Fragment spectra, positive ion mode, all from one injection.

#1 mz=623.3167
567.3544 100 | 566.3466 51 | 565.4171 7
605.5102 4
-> Tentative formulas, best first: C31H52KO10+ (score 0.10, explains 81%). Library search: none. It comes off at 26.9 min.

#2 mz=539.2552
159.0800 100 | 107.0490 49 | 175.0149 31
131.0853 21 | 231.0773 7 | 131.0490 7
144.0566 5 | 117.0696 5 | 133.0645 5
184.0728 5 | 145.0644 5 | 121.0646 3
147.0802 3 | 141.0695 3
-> Low-mass fragments fit 131.0853 C10H11+, 117.0696 C9H9+. No formula scored well. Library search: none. It comes off at 27.0 min.

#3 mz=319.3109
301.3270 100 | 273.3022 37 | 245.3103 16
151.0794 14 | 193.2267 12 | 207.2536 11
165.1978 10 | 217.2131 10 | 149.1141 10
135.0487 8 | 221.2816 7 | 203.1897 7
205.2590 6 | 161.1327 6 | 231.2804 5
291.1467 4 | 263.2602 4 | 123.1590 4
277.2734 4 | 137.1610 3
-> Mass differences fit C2H2O3 to 245.3103. Low-mass fragments fit 161.1327 C12H17+. No formula scored well. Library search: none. It comes off at 28.4 min.

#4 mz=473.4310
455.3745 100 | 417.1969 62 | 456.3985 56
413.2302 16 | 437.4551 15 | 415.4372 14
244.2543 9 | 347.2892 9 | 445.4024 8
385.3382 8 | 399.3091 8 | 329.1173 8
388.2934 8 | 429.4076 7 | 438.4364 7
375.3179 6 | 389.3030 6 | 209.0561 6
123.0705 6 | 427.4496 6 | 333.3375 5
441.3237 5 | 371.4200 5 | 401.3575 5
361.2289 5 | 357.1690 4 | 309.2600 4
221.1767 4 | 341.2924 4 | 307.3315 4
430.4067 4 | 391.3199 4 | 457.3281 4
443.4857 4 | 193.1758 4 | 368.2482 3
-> Tentative composition C27H57N2O4+. It comes off at 28.6 min.

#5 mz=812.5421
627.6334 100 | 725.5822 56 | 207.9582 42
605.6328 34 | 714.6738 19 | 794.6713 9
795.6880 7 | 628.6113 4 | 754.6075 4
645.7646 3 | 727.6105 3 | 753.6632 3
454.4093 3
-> Tentative composition C44H79NO10P+. Much of the strong signal is not assigned to this ion. It comes off at 29.8 min.

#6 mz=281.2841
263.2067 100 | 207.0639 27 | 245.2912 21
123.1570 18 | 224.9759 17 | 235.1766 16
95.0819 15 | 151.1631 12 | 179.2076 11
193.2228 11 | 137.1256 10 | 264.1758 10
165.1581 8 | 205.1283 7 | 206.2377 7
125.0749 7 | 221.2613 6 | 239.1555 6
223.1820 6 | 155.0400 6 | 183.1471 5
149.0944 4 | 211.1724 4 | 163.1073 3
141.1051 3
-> Composition C19H37O+; not identified further. This scan alone may not settle the call. It comes off at 29.9 min.

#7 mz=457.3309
195.1373 100 (C12H19O2+) | 401.2224 60 | 109.1010 34 (C8H13+)
247.1679 24 (C16H23O2+) | 151.1473 24 (C11H19+) | 149.1321 24 (C11H17+)
139.0751 24 (C8H11O2+) | 167.1425 23 (C11H19O+) | 296.3295 17
200.1639 16 | 123.1162 15 (C9H15+) | 149.0596 14 (C9H9O2+)
325.1611 12 | 345.1592 12 | 95.0853 11 (C7H11+)
440.3527 10 | 153.0915 9 (C9H13O2+) | 135.0803 9 (C9H11O+)
121.1009 7 (C9H13+) | 271.1289 7 | 125.0955 7 (C8H13O+)
135.1168 7 (C10H15+) | 372.1623 6 | 177.1253 6
123.0804 5 (C8H11O+) | 97.1017 5 (C7H13+) | 327.7061 5
371.2921 5 (C25H39O2+) | 414.4040 5 | 107.0849 5 (C8H11+)
366.8876 5 | 345.0639 5 | 181.0842 5
219.9293 4 | 93.8834 4 | 420.3816 4
-> Tentative composition C29H45O4+. This spectrum alone may not be enough to confirm it. Confidence 0.57. It comes off at 31.5 min.

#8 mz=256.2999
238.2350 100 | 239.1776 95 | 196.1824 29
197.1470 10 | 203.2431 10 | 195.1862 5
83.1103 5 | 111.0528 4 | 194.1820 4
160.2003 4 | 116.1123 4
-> Tentative composition C17H38N+. Much of the strong signal is not assigned to this ion. It comes off at 31.8 min.

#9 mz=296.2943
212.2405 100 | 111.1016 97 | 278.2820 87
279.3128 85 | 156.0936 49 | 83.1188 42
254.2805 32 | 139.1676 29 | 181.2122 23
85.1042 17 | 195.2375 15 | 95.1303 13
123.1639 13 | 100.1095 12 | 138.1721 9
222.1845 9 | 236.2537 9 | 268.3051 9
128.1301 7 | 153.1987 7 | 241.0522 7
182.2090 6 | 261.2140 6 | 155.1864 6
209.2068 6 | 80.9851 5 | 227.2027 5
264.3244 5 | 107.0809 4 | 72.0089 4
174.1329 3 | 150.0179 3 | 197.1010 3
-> Tentative composition C19H38NO+. It comes off at 32.2 min.

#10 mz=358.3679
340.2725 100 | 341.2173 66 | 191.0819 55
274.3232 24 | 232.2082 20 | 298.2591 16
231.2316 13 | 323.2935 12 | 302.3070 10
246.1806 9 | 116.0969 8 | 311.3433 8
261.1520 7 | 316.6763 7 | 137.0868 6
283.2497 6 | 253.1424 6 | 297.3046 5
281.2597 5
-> Tentative composition C22H48NO2+. This scan alone may not settle the call. It comes off at 32.3 min.

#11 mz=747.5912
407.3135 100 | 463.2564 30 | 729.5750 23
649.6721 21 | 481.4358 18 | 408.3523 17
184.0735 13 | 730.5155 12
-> Tentative composition C49H79O5+. It comes off at 33.5 min.

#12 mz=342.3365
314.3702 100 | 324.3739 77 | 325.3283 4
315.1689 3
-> Tentative composition C21H44NO2+. Much of the strong signal is not assigned to this ion. It comes off at 34.5 min.

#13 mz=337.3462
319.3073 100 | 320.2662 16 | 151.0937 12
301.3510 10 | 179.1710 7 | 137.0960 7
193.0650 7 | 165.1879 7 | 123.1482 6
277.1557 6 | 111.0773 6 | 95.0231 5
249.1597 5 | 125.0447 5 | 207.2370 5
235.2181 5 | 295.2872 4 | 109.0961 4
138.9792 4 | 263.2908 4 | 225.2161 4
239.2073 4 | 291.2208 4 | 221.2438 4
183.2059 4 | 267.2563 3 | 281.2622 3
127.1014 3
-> Composition C23H45O+; not identified further. This scan alone may not settle the call. Much of the strong signal is not assigned to this ion. It comes off at 36.6 min.

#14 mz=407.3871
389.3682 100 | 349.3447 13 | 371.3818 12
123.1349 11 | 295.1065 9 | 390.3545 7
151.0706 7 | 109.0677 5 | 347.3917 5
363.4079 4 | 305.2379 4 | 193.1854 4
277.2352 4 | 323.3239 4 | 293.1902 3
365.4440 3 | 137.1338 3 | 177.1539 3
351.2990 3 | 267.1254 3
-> Composition C27H51O2+; not identified further. This scan alone may not settle the call. Much of the strong signal is not assigned to this ion. It comes off at 36.8 min.

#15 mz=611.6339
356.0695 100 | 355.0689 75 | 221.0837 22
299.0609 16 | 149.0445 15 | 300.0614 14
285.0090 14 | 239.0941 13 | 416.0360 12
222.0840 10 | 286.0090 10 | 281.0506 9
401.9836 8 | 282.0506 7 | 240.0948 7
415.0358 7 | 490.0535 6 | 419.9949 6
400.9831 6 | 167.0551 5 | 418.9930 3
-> Reads as siloxane background ion. Confidence 0.95. It comes off at 38.1 min.

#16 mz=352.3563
352.3564 100 (C23H46NO+ precursor) | 282.1593 4 | 109.1010 4 (C8H13+)
97.1010 4 (C7H13+) | 95.0855 3 (C7H11+) | 123.1165 3 (C9H15+)
310.3454 3 (C21H44N+) | 324.3606 3 (C22H46N+) | 111.1165 2 (C8H15+)
114.0909 2 (C6H12NO+) | 112.0753 2 (C6H10NO+) | 137.1320 1 (C10H17+)
100.0757 1 (C5H10NO+) | 110.1039 1 | 124.1199 1
334.3128 1 | 121.1014 1 (C9H13+) | 138.1350 1
113.0789 1 | 97.0645 1 (C6H9O+) | 125.1325 1 (C9H17+)
294.2775 1 (C19H36NO+) | 111.0434 1 | 98.1043 1
99.0801 1 (C6H11O+) | 112.1197 1 | 152.1497 1
170.1546 1 (C10H20NO+) | 151.1121 1 (C10H15O+) | 184.1698 1 (C11H22NO+)
-> Tentative composition C23H46NO+. Confidence 0.80. It comes off at 39.1 min.

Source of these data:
Species: Homo sapiens
Mass spectrometer: LTQ Orbitrap Velos
Run details: method: lipidomics LC-MS/MS, HSST3 column, positive mode; time: 36 h; material: primary lung fibroblasts; treatment: mock infection (control)
Dataset: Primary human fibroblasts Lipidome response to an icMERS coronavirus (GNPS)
